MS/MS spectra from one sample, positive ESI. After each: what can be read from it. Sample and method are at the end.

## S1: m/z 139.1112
[55.0185,3] [56.9655,19] [67.0548,6] [C5H7+ loss of C4H8O] [69.0340,5] [C4H5O+ loss of C5H10] [69.0704,24] [C5H9+ loss of C4H6O] [79.0547,13] [C6H7+ loss of C3H8O] [81.0703,19] [C6H9+ loss of C3H6O] [83.0495,76] [C5H7O+ loss of C4H8] [84.9600,100] [91.0546,3] [93.0701,42] [C7H9+ loss of C2H6O] [95.0492,3] [95.0859,16] [C7H11+ loss of C2H4O] [97.0649,15] [C6H9O+ loss of C3H6] [98.9846,2] [102.9706,8] [103.0067,6] [111.0810,2] [112.0392,17] [121.0283,48] [121.1011,36] [C9H13+ loss of H2O] [139.1114,42] [C9H15O+ (precursor)]
Best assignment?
Composition C9H15O+; not identified further. Retention time: 113 s.
Candidates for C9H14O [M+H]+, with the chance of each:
- Trans,cis-2,6-Nonadienal, CCC=CCCC=CC=O: 14%
- 7-methyloct-6-en-1-yn-3-ol, C#CC(O)CCC=C(C)C: 5%
- CC(C)C1C=CC(=O)CC1: 5%
- not listed: 76%

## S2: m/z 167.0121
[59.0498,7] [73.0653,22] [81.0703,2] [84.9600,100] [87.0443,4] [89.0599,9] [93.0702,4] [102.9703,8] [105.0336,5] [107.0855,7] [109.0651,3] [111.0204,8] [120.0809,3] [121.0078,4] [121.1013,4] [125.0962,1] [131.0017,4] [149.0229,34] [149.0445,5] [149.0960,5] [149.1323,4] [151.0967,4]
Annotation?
Small ions: 59.0498 C3H7O+. Retention time: 113 s.

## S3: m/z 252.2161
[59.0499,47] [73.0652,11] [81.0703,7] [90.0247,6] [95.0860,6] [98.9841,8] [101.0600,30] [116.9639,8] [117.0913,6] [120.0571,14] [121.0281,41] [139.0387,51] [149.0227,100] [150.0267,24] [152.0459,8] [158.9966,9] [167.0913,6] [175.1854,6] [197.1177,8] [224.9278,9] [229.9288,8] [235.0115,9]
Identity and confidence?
Not annotated. Retention time: 115 s.

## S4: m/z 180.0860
[55.0549,12] [C4H7+] [57.0706,19] [C4H9+] [69.0340,30] [C4H5O+] [73.0290,8] [C3H5O2+] [78.9975,34] [83.0860,11] [85.0287,90] [C4H5O2+ loss of C2H9NO3] [89.0600,100] [C4H9O2+ loss of C2H5NO3] [97.0078,20] [97.0287,10] [C5H5O2+ loss of CH9NO3] [99.0443,13] [C5H7O2+ loss of CH7NO3] [101.0963,10] [105.0336,30] [106.9920,80] [107.0702,44] [C4H11O3+ loss of C2H3NO2] [111.9683,13] [125.0023,27] [127.0388,53] [C6H7O3+ loss of 2 H2O + NH3] [134.9867,12] [145.0496,16] [C6H9O4+ loss of H2O + NH3] [163.0178,8] [163.1325,30]
Annotation?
C6H14NO5+; most likely C6H10O5 as [M+NH4]+. No structure assigned. Retention time: 115 s.
Candidates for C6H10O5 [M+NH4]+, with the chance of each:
- 1,6-anhydro-b-glucose, OC1C2COC(O2)C(O)C1O: 40%
- 3,6-anhydro-galactose, OC1OC2COC(C1O)C2O: 9%
- conduritol b epoxide, OC1C(O)C(O)C2OC2C1O: 4%
- 1,5-Anhydro-fructose, O=C1COC(CO)C(O)C1O: 3%
- not listed: 44%

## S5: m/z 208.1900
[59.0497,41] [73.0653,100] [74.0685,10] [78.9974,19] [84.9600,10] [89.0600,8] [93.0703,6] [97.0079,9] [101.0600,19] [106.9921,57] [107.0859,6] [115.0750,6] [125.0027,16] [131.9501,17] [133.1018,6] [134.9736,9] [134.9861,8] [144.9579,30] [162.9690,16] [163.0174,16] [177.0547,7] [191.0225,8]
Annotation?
Tentative composition C10H26NO3+. This scan alone may not settle the call. Much of the strong signal is not assigned to this ion. Retention time: 116 s.

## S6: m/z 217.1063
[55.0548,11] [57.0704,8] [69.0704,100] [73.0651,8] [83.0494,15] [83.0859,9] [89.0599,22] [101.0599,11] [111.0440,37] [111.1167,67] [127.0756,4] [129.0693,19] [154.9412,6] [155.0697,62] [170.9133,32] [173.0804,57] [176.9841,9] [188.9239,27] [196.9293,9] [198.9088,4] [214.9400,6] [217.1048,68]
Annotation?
Losses from the precursor: C6H10O5 to 55.0548. Formula candidates: C10H17O5+ (74% of fragment height). The first would be C10H16O5 as [M+H]+. Assuming C10H17O5+: fragment formulas: 173.0804 C8H13O4+, 155.0697 C8H11O3+, 111.1167 C8H15+, 111.0440 C6H7O2+, 101.0599 C5H9O2+, 89.0599 C4H9O2+, 83.0859 C6H11+, 83.0494 C5H7O+, 73.0651 C4H9O+, 69.0704 C5H9+, 57.0704 C4H9+, 55.0548 C4H7+. Retention time: 117 s.

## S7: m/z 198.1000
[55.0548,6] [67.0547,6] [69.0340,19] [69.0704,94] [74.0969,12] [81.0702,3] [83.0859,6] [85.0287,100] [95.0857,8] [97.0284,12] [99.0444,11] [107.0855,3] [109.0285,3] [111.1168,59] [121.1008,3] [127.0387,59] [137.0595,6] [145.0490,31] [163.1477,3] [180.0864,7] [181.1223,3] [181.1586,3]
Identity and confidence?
Small ions: 95.0857 C7H11+, 74.0969 C4H12N+, 69.0704 C5H9+, 67.0547 C5H7+, 55.0548 C4H7+. Retention time: 118 s.

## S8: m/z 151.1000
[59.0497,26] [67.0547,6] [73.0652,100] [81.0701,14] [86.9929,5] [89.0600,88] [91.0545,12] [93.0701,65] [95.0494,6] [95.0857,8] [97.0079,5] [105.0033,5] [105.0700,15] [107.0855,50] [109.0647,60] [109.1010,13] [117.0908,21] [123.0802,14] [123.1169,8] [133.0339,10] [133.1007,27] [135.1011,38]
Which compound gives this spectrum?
Small ions: 109.1010 C8H13+, 109.0647 C7H9O+, 107.0855 C8H11+, 105.0700 C8H9+, 95.0857 C7H11+, 95.0494 C6H7O+, 93.0701 C7H9+, 91.0545 C7H7+, 81.0701 C6H9+. Retention time: 118 s.

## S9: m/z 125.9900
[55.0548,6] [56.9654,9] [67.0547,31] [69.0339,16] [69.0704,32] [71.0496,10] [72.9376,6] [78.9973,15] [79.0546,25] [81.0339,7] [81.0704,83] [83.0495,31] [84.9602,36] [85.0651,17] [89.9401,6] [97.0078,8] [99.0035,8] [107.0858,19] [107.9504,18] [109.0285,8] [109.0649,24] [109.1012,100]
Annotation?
Unassigned. Retention time: 119 s.

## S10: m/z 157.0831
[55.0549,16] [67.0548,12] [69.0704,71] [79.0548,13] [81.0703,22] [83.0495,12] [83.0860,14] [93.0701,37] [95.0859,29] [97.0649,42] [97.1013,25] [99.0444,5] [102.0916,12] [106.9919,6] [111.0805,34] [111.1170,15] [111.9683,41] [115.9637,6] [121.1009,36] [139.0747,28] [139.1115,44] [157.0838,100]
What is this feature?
Tentative composition C6H14NaO3+. This scan alone may not settle the call. Retention time: 119 s.

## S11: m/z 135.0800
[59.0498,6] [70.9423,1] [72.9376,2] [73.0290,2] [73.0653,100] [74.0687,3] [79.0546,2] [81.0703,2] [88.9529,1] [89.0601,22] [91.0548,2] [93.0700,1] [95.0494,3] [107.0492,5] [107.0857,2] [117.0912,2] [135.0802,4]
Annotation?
Composition C9H11O+; not identified further. Retention time: 119 s.

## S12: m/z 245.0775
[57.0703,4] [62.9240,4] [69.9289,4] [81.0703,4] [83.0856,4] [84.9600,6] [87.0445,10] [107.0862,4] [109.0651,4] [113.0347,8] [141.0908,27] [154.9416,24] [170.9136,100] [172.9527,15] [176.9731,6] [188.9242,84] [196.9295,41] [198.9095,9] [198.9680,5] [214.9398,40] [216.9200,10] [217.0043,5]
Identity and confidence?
Tentative composition C12H14NaO4+. This ion alone may not settle the call. Much of the strong signal is not assigned to this ion. Retention time: 120 s.

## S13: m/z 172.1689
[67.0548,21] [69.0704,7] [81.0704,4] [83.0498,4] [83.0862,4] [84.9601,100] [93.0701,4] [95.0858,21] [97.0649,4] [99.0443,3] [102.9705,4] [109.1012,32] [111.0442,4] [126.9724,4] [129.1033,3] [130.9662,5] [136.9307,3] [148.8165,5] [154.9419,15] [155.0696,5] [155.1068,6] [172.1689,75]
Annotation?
Tentative composition C10H22NO+. Retention time: 120 s.

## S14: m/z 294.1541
[90.0215,2] [98.9844,2] [101.0598,2] [105.0184,3] [111.0081,1] [113.9383,2] [115.0388,14] [C5H7O3+] [129.0179,16] [C5H5O4+] [133.0493,6] [C5H9O4+] [136.9308,2] [154.9417,3] [157.0490,100] [C7H9O4+] [158.0526,5] [171.1374,3] [172.9530,1] [185.0449,2] [252.9179,7]
Best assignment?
Likely Triethyl citrate, CCOC(=O)CC(O)(CC(=O)OCC)C(=O)OCC (C12H20O7, [M+NH4]+). Likely class: Carboxylic acids and derivatives. Retention time: 121 s.
Candidates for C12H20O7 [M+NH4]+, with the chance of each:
- Triethyl citrate, CCOC(=O)CC(O)(CC(=O)OCC)C(=O)OCC: 87%
- not listed: 13%

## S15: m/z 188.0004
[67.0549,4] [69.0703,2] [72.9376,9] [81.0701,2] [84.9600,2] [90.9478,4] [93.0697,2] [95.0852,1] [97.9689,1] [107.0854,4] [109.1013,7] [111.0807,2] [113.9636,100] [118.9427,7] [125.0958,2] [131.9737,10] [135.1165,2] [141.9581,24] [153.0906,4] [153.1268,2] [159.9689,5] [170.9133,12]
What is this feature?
Likely inorganic or metal-containing ion. Retention time: 122 s.

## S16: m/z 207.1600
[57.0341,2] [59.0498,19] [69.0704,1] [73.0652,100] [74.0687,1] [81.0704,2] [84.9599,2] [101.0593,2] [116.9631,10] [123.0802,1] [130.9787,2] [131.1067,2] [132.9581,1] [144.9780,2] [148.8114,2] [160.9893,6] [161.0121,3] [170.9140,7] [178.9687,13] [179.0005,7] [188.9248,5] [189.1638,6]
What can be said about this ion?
Small ions: 73.0652 C4H9O+, 59.0498 C3H7O+. Retention time: 122 s.

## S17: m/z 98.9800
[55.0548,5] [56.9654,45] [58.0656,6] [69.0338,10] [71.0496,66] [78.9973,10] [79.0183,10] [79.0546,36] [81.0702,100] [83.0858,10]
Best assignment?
No confident match or formula. Retention time: 122 s.

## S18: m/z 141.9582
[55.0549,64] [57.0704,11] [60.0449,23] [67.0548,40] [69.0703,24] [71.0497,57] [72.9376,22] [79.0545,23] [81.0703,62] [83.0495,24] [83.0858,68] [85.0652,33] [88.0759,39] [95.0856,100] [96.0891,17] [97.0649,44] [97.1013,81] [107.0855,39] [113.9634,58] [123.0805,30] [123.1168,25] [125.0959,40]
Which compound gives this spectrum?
Losses from the precursor: CO to 113.9634. Retention time: 122 s.

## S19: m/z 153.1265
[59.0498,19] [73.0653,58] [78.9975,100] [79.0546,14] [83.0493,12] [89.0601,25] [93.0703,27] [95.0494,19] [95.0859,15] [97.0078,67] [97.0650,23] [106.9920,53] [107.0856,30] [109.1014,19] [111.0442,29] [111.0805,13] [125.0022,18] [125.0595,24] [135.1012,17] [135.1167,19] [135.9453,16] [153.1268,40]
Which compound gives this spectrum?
C10H17O+; most likely C10H16O as [M+H]+. No structure assigned. Much of the strong signal is not assigned to this ion. Retention time: 123 s.

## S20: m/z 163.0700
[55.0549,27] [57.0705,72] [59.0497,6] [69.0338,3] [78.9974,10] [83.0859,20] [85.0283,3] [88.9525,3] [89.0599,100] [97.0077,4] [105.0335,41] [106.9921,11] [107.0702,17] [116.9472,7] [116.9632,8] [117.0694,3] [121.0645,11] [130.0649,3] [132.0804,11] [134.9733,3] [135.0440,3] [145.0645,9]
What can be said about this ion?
Small ions: 107.0702 C4H11O3+, 89.0599 C4H9O2+, 59.0497 C3H7O+. Retention time: 124 s.

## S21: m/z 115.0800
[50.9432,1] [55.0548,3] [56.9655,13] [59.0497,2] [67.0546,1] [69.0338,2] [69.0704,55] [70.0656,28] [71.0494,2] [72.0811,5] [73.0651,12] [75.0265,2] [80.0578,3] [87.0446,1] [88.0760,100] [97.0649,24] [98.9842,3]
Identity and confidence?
Unknown. Retention time: 125 s.

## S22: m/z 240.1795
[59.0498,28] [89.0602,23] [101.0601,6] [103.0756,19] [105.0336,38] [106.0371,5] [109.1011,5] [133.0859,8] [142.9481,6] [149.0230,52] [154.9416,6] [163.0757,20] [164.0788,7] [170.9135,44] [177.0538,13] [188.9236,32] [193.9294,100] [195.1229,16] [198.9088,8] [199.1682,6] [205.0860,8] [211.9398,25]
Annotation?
Composition C10H26NO5+; not identified further. Much of the strong signal is not assigned to this ion. Retention time: 126 s.

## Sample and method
Organisms in the study include: Bacteria, Fungi
Instrument: Q Exactive Plus
Sample: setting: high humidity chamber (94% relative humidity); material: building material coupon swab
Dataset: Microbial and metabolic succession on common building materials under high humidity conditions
